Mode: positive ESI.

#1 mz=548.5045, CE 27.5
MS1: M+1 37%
MZ 57.0708 INT 77 "C4H9+", MZ 71.0864 INT 65 "C5H11+", MZ 85.1019 INT 47 "C6H13+", MZ 97.0073 INT 66, MZ 107.0497 INT 921 "C7H7O+", MZ 121.0652 INT 24, MZ 149.0600 INT 999 "C9H9O2+", MZ 163.1120 INT 100 "C11H15O+", MZ 167.0706 INT 270 "C9H11O3+", MZ 205.1227 INT 34, MZ 216.9235 INT 36, MZ 218.9204 INT 42, MZ 219.1747 INT 30, MZ 227.1282 INT 104
ID: [M+NH4]+ of C35H62O3; probably Irganox 1076, CCCCCCCCCCCCCCCCCCOC(=O)CCc1cc(C(C)(C)C)c(O)c(C(C)(C)C)c1 or a near isomer. Class: Fatty Acyls. Eluted at 1261 s.
Ranked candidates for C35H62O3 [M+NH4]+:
  Irganox 1076, CCCCCCCCCCCCCCCCCCOC(=O)CCc1cc(C(C)(C)C)c(O)c(C(C)(C)C)c1 83%
  other 17%

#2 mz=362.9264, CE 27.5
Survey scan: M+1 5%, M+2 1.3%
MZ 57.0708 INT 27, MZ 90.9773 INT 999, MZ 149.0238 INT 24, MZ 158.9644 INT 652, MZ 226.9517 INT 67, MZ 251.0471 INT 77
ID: Probably not a sample metabolite as such: salt cluster ion, C5H5O10Na6+. Eluted at 1256 s.

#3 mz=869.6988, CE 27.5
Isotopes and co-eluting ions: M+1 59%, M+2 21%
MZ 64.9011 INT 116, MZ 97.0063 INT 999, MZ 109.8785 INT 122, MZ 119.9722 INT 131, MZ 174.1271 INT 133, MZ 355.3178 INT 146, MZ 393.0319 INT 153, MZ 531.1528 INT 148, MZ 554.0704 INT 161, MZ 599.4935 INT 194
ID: Ion formula probably C53H98KO6+. This ion alone may not settle the call. Eluted at 1251 s.

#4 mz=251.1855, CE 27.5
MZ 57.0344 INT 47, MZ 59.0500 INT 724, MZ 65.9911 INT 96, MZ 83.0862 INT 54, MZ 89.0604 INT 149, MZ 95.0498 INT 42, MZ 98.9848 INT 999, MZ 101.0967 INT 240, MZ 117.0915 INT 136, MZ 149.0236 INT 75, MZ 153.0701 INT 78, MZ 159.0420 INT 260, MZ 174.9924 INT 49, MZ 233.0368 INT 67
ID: C12H27O5+; most likely C12H26O5 as [M+H]+. No structure assigned. The spectrum may be mixed. Eluted at 1259 s.

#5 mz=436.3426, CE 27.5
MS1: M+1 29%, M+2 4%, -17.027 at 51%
MZ 57.0708 INT 181 "C4H9+", MZ 71.0863 INT 305 "C5H11+", MZ 74.0972 INT 173, MZ 96.9225 INT 261, MZ 97.0063 INT 178, MZ 133.0861 INT 89, MZ 149.0237 INT 999 "C8H5O3+", MZ 164.9209 INT 237, MZ 167.0343 INT 364 "C8H7O4+", MZ 191.0708 INT 134 "C11H11O3+", MZ 209.0813 INT 231 "C11H13O4+", MZ 232.8974 INT 103, MZ 232.9084 INT 432, MZ 300.8957 INT 85
ID: Tentatively Diisononyl phthalate, CC(C)CCCCCCOC(=O)c1ccccc1C(=O)OCCCCCCC(C)C or a related isomer (C26H42O4, [M+NH4]+). Class: Benzene and substituted derivatives. Eluted at 1258 s.
Ranked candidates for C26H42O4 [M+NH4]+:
  Diisononyl phthalate, CC(C)CCCCCCOC(=O)c1ccccc1C(=O)OCCCCCCC(C)C 26%
  3-O-pentadecyl 1-O-propyl benzene-1,3-dicarboxylate, CCCCCCCCCCCCCCCOC(=O)c1cccc(C(=O)OCCC)c1 3%
  Dinonyl phthalate, CCCCCCCCCOC(=O)c1ccccc1C(=O)OCCCCCCCCC 3%
  Octyl decyl phthalate, CCCCCCCCCCOC(=O)c1ccccc1C(=O)OCCCCCCCC 3%
  other 65%

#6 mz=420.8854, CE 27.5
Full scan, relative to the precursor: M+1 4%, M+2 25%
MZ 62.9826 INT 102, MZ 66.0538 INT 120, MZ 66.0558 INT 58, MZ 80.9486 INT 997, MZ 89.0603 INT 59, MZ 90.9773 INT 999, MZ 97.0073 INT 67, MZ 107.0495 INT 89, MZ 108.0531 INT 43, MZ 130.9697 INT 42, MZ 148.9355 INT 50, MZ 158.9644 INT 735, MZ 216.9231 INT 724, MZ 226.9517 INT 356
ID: Reads as inorganic or metal-containing ion. Eluted at 1258 s.

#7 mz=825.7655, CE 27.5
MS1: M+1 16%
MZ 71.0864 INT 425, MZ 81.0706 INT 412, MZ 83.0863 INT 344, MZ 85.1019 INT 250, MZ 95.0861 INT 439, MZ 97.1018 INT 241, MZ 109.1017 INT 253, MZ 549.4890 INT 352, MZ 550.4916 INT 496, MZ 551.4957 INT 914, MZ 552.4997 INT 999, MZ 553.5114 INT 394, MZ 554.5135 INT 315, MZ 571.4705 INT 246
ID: Small ions: 109.1017 C8H13+, 97.1018 C7H13+, 95.0861 C7H11+, 85.1019 C6H13+, 83.0863 C6H11+, 81.0706 C6H9+. Eluted at 1257 s.

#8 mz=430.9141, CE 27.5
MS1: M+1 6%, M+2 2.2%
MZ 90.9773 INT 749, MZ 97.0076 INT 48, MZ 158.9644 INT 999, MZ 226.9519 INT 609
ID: Probably not a sample metabolite as such: salt cluster ion, C6H6O12Na7+. Eluted at 1256 s.

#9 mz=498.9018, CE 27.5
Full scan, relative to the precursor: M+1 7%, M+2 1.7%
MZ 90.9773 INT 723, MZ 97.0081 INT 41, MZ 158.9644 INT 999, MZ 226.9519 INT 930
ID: Probably not a sample metabolite as such: salt cluster ion, C7H3O10F6Na6+. Eluted at 1258 s.

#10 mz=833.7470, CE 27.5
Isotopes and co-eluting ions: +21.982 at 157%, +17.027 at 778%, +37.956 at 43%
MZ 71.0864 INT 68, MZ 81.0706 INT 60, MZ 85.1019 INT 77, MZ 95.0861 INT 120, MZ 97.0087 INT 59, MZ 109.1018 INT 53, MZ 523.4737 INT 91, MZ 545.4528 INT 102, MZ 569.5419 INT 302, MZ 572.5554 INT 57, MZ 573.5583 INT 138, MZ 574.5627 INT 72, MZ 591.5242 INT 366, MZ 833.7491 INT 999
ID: Small ions: 109.1018 C8H13+, 95.0861 C7H11+, 85.1019 C6H13+, 81.0706 C6H9+. Eluted at 1254 s.

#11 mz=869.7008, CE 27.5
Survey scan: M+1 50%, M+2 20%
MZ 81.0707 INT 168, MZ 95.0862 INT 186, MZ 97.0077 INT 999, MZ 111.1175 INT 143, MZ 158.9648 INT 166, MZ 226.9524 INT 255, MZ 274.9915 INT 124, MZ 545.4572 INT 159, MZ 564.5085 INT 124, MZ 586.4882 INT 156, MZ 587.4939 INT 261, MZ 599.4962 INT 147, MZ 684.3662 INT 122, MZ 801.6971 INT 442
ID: Ion formula C53H98KO6+; adduct and structure open. This ion alone may not settle the call. Eluted at 1261 s.

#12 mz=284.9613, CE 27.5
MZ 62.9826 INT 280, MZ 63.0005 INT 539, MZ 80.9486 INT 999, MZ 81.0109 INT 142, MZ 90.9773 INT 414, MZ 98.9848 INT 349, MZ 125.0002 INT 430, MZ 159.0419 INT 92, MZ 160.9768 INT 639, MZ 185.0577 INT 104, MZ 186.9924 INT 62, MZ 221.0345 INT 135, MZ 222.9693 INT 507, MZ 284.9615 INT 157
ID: C6H12Cl3O4P, seen as [M+H]+; assigned to Tris(2-chloroethyl) phosphate, O=P(OCCCl)(OCCCl)OCCCl. The spectrum may be mixed. Eluted at 1259 s.

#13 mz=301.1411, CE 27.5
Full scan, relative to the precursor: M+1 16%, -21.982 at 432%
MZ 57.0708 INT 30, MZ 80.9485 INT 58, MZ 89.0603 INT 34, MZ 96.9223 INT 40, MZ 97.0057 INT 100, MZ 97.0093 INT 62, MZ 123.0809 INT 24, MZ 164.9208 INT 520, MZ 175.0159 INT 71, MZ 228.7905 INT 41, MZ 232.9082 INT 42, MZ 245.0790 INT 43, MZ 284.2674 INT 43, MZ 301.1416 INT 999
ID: Ion formula probably C16H22NaO4+. A better scan would help confirm this. Eluted at 1256 s.

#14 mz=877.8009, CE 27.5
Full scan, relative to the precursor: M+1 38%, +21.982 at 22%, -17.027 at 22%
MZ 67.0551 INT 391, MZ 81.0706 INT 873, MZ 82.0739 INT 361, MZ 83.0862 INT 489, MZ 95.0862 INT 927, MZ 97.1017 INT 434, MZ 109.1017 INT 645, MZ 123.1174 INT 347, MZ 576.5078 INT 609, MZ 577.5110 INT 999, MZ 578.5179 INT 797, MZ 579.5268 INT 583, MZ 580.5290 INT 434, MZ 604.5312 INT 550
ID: Small ions: 123.1174 C9H15+, 109.1017 C8H13+, 97.1017 C7H13+, 95.0862 C7H11+, 83.0862 C6H11+, 81.0706 C6H9+. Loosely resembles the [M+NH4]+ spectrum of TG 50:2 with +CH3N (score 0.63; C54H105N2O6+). Eluted at 1253 s.

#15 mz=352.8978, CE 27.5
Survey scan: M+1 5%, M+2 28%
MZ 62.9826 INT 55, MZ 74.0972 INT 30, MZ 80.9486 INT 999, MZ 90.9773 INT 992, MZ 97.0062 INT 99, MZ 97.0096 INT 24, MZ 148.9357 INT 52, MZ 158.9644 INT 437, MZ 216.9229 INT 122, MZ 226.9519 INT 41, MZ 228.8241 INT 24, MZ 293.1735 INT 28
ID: Reads as inorganic or metal-containing ion. Eluted at 1258 s.

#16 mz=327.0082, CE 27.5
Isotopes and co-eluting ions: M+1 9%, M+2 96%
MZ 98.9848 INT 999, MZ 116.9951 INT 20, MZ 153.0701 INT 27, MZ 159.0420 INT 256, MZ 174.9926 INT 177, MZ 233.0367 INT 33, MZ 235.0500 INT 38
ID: Ion formula probably C9H19Cl3O4P+. Eluted at 1261 s.

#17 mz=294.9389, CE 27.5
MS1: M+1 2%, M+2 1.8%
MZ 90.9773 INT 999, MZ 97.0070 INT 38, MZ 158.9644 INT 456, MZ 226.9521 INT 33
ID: Reads as inorganic or metal-containing ion. Eluted at 1253 s.

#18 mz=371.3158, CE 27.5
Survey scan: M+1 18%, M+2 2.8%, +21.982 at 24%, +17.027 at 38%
MZ 57.0708 INT 187 "C4H9+", MZ 71.0864 INT 286 "C5H11+", MZ 91.0580 INT 134, MZ 97.0066 INT 64, MZ 101.0603 INT 386 "C5H9O2+", MZ 111.0446 INT 265 "C6H7O2+", MZ 129.0550 INT 999 "C6H9O3+", MZ 147.0655 INT 909 "C6H11O4+", MZ 171.1019 INT 309 "C9H15O3+", MZ 189.1129 INT 48 "C9H17O4+", MZ 231.1597 INT 79 "C12H23O4+", MZ 285.0102 INT 78, MZ 329.0842 INT 93, MZ 345.0676 INT 54
ID: [M+H]+ of C22H42O4; best candidate, uncertain: Di(2-ethylhexyl) adipate, CCCCC(CC)COC(=O)CCCCC(=O)OCC(CC)CCCC. Class: Fatty Acyls. Eluted at 1259 s.
Ranked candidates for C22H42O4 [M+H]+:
  Di(2-ethylhexyl) adipate, CCCCC(CC)COC(=O)CCCCC(=O)OCC(CC)CCCC 67%
  Dioctyl adipate, CCCCCCCCOC(=O)CCCCC(=O)OCCCCCCCC 8%
  other 25%

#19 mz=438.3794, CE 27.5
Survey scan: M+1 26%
MZ 57.0707 INT 60 "C4H9+", MZ 65.9205 INT 348, MZ 69.0707 INT 71 "C5H9+", MZ 80.9485 INT 88, MZ 89.0604 INT 999, MZ 90.9774 INT 65, MZ 97.0088 INT 64, MZ 107.0707 INT 70 "C4H11O3+", MZ 133.0863 INT 985, MZ 149.1174 INT 130 "C7H17O3+", MZ 151.0969 INT 125 "C6H15O4+", MZ 177.1121 INT 153, MZ 195.1234 INT 78 "C8H19O5+", MZ 239.1494 INT 690 "C10H23O6+"
ID: C23H52NO6+; most likely C23H48O6 as [M+NH4]+. No structure assigned. Class: Organooxygen compounds. Eluted at 1259 s.
Ranked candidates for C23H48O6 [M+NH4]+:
  2-[2-[2-[2-(2-tridecoxyethoxy)ethoxy]ethoxy]ethoxy]ethanol, CCCCCCCCCCCCCOCCOCCOCCOCCOCCO 13%
  CCCCCCCCCCCC(C)OCCOCCOCCOCCOCCO (in silico) 8%
  CCCCCCCC(CCCCC)OCCOCCOCCOCCOCCO 3%
  other 76%

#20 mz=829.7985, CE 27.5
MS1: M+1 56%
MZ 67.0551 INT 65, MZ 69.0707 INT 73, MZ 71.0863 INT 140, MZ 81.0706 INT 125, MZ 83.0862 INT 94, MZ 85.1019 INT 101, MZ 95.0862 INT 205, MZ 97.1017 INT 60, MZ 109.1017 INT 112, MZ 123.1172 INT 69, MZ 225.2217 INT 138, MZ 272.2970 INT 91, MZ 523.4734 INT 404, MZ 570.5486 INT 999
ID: Small ions: 123.1172 C9H15+, 109.1017 C8H13+, 97.1017 C7H13+, 95.0862 C7H11+, 85.1019 C6H13+, 83.0862 C6H11+, 81.0706 C6H9+. Eluted at 1255 s.

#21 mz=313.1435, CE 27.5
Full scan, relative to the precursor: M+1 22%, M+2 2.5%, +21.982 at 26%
MZ 57.0708 INT 28, MZ 59.0500 INT 35, MZ 91.0549 INT 999 "C7H7+", MZ 149.0236 INT 296 "C8H5O3+", MZ 159.0209 INT 80, MZ 191.0705 INT 43 "C11H11O3+", MZ 209.0812 INT 62 "C11H13O4+", MZ 215.0835 INT 64, MZ 219.0784 INT 25, MZ 275.1411 INT 38
ID: [M+H]+ of C19H20O4; probably Benzyl butyl phthalate, CCCCOC(=O)c1ccccc1C(=O)OCc1ccccc1 or a near isomer. Class: Benzene and substituted derivatives. Eluted at 1255 s.
Ranked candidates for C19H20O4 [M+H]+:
  Benzyl butyl phthalate, CCCCOC(=O)c1ccccc1C(=O)OCc1ccccc1 83%
  other 17%

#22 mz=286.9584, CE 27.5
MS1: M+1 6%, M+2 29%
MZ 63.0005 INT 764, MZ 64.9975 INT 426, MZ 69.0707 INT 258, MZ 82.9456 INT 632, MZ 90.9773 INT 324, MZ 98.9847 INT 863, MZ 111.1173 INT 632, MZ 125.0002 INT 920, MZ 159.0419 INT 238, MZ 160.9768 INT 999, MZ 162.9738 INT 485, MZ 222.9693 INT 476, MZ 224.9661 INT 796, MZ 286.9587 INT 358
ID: Ion formula C6H13Cl3O4P+; adduct and structure open. What was isolated is the M+2 isotope of that ion. Eluted at 1259 s.

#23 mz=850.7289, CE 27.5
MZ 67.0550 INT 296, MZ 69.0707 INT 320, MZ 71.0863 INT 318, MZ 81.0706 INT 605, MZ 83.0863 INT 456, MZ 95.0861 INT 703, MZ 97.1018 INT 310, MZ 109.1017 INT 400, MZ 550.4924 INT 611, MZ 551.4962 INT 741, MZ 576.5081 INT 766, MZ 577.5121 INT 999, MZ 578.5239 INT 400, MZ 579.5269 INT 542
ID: Small ions: 109.1017 C8H13+, 97.1018 C7H13+, 95.0861 C7H11+, 83.0863 C6H11+, 81.0706 C6H9+. The spectrum may be mixed. Eluted at 1262 s.

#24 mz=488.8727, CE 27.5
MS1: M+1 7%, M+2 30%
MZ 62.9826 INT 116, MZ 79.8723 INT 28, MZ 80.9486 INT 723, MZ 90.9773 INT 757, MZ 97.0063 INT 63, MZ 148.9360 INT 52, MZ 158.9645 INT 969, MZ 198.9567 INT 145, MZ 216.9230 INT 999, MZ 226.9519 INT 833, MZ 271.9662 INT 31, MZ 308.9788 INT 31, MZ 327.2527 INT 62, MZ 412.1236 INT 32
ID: Reads as inorganic or metal-containing ion. Eluted at 1254 s.

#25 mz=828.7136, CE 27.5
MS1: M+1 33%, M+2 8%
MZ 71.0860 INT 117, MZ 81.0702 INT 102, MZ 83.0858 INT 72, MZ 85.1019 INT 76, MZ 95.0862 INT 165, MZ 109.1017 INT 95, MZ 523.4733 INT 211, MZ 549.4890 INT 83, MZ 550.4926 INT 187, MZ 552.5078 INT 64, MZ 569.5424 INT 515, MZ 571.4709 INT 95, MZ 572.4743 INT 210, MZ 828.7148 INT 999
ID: Ion formula C51H96NaO6+; adduct and structure open. Class: Glycerolipids. What was isolated is the M+1 isotope of that ion. Eluted at 1252 s.

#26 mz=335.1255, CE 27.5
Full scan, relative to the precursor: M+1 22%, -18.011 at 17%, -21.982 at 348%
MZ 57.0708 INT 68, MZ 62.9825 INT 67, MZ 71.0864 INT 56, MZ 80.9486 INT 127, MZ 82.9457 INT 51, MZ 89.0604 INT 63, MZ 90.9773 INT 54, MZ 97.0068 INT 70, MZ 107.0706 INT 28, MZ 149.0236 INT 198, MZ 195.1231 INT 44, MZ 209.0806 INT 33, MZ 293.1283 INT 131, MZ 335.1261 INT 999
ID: Ion formula C19H20NaO4+; adduct and structure open. This ion alone may not settle the call. Eluted at 1258 s.

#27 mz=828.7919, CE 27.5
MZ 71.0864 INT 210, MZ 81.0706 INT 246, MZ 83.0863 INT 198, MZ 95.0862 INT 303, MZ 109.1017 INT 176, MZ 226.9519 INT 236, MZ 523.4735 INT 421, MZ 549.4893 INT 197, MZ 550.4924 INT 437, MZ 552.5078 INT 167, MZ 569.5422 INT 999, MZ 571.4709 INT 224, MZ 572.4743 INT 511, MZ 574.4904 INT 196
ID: Small ions: 109.1017 C8H13+, 95.0862 C7H11+, 83.0863 C6H11+, 81.0706 C6H9+. The spectrum may be mixed. Eluted at 1258 s.

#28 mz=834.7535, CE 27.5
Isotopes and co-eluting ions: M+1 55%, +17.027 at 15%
MZ 69.0703 INT 20 "C5H9+", MZ 71.0859 INT 37 "C5H11+", MZ 81.0702 INT 31 "C6H9+", MZ 83.0863 INT 27 "C6H11+", MZ 85.1018 INT 26 "C6H13+", MZ 95.0861 INT 55 "C7H11+", MZ 109.1017 INT 31 "C8H13+", MZ 225.2215 INT 28 "C15H29O+", MZ 272.2971 INT 25, MZ 523.4732 INT 90 "C33H63O4+", MZ 545.4551 INT 92, MZ 570.5485 INT 278 "C35H72NO4+", MZ 592.5303 INT 318 "C37H70NO4+", MZ 834.7553 INT 999 "C52H100NO6+ precursor"
ID: Ion formula probably C52H100NO6+. Eluted at 1255 s.

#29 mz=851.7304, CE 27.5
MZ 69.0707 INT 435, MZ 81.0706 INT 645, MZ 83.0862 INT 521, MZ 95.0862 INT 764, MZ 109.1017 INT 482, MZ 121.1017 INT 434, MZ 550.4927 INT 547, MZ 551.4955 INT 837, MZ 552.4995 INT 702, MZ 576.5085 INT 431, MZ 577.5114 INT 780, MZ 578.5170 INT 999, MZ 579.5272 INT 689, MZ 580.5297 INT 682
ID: Small ions: 121.1017 C9H13+, 109.1017 C8H13+, 95.0862 C7H11+, 83.0862 C6H11+, 81.0706 C6H9+. The spectrum may be mixed. Eluted at 1251 s.

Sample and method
Organism: Homo sapiens
Mass spectrometer: Thermo Q Exactive Orbitrap
This injection: method: hexane phase; reversed phase C18; positive mode; time: day 6; treatment: adipogenic differentiation cocktail; extract: hexane phase; material: Adipocyte spheroids; strain: TERT-hWA
Dataset: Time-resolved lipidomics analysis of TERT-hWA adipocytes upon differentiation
